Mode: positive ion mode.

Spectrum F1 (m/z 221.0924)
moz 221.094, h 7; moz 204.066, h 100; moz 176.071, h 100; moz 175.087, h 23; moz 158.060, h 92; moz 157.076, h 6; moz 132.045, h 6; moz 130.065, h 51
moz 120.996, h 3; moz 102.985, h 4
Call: Tentatively Oxindolylalanine, NC(CC1C(=O)Nc2ccccc21)C(=O)O (C11H12N2O3, [M+H]+). Confidence 0.60. RT = 2.6 min.
Ranked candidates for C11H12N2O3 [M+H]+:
- Oxindolylalanine, NC(CC1C(=O)Nc2ccccc21)C(=O)O 0.60
- 2-amino-3-(5-hydroxy-1H-indol-4-yl)propanoic acid, NC(Cc1c(O)ccc2[nH]ccc12)C(=O)O 0.04
- 3-(4-oxo-2,3-dihydro-1H-quinazolin-2-yl)propanoic acid, O=C(O)CCC1NC(=O)c2ccccc2N1 0.03
- not listed 0.33
Annotated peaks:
- 130.065: C9H8N+
- 132.045: C8H6NO+
- 157.076: C10H9N2+
- 158.060: C10H8NO+
- 175.087: C10H11N2O+
- 176.071: C10H10NO2+
- 204.066: C11H10NO3+
- 221.094: C11H13N2O3+ precursor

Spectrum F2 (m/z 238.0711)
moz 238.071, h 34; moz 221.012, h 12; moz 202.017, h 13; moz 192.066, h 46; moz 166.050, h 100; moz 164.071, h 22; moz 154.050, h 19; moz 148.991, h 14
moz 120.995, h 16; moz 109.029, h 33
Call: Ion C11H12NO5+, likely [M+H]+ of C11H11NO5; structure open. Confidence 0.70. RT = 2.7 min.
Annotated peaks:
- 109.029: C6H5O2+
- 154.050: C7H8NO3+
- 164.071: C9H10NO2+
- 166.050: C8H8NO3+
- 192.066: C10H10NO3+
- 238.071: C11H12NO5+ precursor

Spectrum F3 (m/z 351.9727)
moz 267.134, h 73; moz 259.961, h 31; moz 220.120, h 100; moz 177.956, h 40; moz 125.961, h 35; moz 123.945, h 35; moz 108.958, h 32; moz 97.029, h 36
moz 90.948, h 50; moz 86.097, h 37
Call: Reads as inorganic or metal-containing ion. Confidence 0.80. RT = 2.7 min

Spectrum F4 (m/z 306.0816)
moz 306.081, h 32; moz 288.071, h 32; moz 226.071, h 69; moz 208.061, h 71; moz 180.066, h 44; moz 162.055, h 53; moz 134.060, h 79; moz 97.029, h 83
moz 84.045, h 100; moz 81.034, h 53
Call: Probably not a sample metabolite as such: calcium adduct ion, CaC5H20N3O9+. Confidence 0.52. RT = 2.7 min

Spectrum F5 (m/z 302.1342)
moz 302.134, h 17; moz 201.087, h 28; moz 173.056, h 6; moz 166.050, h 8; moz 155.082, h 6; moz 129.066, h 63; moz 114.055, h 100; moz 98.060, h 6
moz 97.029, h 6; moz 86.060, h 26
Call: By mass alone: 173.056 C6H9N2O4+, 155.082 C7H11N2O2+, 129.066 C5H9N2O2+, 114.055 C5H8NO2+, 98.060 C5H8NO+, 97.029 C5H5O2+, 86.060 C4H8NO+. Tentative formulas, best first: C12H20N3O6+, score 0.19. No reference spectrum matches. RT = 2.7 min

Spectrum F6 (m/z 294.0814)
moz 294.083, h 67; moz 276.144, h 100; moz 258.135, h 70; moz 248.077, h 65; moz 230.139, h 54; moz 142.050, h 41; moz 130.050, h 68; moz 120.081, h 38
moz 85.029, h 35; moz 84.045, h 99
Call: Precursor loses CH2O2 to 248.077. By mass alone: 142.050 C6H8NO3+, 130.050 C5H8NO3+, 120.081 C8H10N+, 85.029 C4H5O2+, 84.045 C4H6NO+. Often a marker: 120.081 (phenylalanine immonium), 84.045 (glutamate or glutamine fragment); isomers are possible. Formula: undetermined. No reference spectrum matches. RT = 2.7 min

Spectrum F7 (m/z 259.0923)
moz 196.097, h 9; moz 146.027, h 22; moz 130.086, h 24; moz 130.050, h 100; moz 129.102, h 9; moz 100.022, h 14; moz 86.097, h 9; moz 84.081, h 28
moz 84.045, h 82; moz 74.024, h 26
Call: Possibly a dimer of the ion at 130.050. Precursor loses C5H7NO3 to 130.050. Tentative formulas, best first: C10H15N2O6+, score 0.65. Top candidate: [M+H]+ of C10H14N2O6. If C10H15N2O6+: fragment formulas: 130.086 C6H12NO2+, 130.050 C5H8NO3+, 129.102 C6H13N2O+, 86.097 C5H12N+, 84.081 C5H10N+, 84.045 C4H6NO+, 74.024 C2H4NO2+. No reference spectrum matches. RT = 2.8 min

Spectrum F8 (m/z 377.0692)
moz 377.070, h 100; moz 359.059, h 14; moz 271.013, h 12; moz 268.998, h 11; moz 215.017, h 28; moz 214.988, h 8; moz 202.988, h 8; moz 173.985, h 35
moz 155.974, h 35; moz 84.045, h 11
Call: The ion is C12H18NaO12+. A better scan would help confirm this. RT = 2.9 min

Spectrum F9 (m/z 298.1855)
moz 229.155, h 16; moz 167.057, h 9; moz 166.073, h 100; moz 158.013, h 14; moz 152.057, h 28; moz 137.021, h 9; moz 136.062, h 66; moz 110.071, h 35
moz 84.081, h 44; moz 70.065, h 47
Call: By mass alone: 110.071 C5H8N3+, 84.081 C5H10N+, 70.065 C4H8N+. Often a marker: 110.071 (histidine immonium), 84.081 (lysine or pipecolate immonium), 70.065 (proline immonium); isomers are possible. Formula: undetermined. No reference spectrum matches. RT = 2.9 min

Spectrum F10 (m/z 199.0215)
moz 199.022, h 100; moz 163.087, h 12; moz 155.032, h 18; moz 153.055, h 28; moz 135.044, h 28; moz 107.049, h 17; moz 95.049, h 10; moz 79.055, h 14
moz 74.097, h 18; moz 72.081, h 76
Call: Precursor loses CO2 to 155.032. Formula: undetermined. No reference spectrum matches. RT = 2.9 min

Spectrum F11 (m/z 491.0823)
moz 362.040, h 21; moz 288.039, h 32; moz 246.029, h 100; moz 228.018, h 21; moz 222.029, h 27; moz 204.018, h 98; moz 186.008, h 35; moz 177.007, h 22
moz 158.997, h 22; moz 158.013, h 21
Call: Reads as metal adduct ion. Confidence 0.50. RT = 2.9 min

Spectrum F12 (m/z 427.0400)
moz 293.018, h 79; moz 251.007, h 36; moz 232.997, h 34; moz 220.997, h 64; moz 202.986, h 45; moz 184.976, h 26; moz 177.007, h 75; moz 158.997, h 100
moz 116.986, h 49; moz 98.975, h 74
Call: Precursor loses C6H8O6 to 251.007. Tentative formulas, best first: C10H21O14P2+, score 0.69. Top candidate: [M+H]+ of C10H20O14P2. If C10H21O14P2+: fragment formulas: 293.018 C6H15O9P2+, 251.007 C4H13O8P2+, 232.997 C4H11O7P2+, 220.997 C3H11O7P2+, 202.986 C3H9O6P2+, 184.976 C3H7O5P2+, 177.007 C2H11O5P2+, 158.997 C2H9O4P2+, 116.986 H7O3P2+. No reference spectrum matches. RT = 2.9 min

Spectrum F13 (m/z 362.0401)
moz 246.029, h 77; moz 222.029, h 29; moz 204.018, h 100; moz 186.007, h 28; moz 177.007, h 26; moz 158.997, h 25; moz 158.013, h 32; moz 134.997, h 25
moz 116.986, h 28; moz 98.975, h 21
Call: Precursor loses C6H8O6 to 186.007. Tentative formulas, best first: C14H14NNaO7P+, score 0.10. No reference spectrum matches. RT = 2.9 min

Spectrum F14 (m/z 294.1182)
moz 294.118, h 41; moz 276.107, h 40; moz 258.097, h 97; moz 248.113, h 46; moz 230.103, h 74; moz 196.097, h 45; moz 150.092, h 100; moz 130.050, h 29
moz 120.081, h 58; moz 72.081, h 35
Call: Ion C11H20NO8+, likely [M+H]+ of C11H19NO8; structure open. Confidence 0.88. RT = 3.0 min.
Ranked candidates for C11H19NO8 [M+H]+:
- CC(C)C(NC(=O)C1OC(O)C(O)C(O)C1O)C(=O)O (in silico) 0.12
- CC(C)C(NC(=O)C(O)C(O)C(O)C(O)C=O)C(=O)O (in silico) 0.04
- not listed 0.84
Annotated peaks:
- 72.081: C4H10N+
- 120.081: C8H10N+
- 130.050: C5H8NO3+
- 150.092: C9H12NO+
- 196.097: C10H14NO3+
- 230.103: C10H16NO5+
- 248.113: C10H18NO6+
- 258.097: C11H16NO6+
- 276.107: C11H18NO7+
- 294.118: C11H20NO8+ precursor

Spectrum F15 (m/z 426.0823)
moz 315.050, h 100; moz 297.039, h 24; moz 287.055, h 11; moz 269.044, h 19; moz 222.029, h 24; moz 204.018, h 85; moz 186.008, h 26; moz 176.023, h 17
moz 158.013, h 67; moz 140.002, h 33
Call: Reads as metal adduct ion. Confidence 0.50. RT = 3.0 min

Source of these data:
Species: Solanum lycopersicum
Mass spectrometer: Q Exactive
Material: Seed
Extract: methanol-water (1:1)
Method: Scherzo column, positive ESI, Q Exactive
Title: Tomato Endophyte Positive Mode
Keywords: Tomato, Endophyte
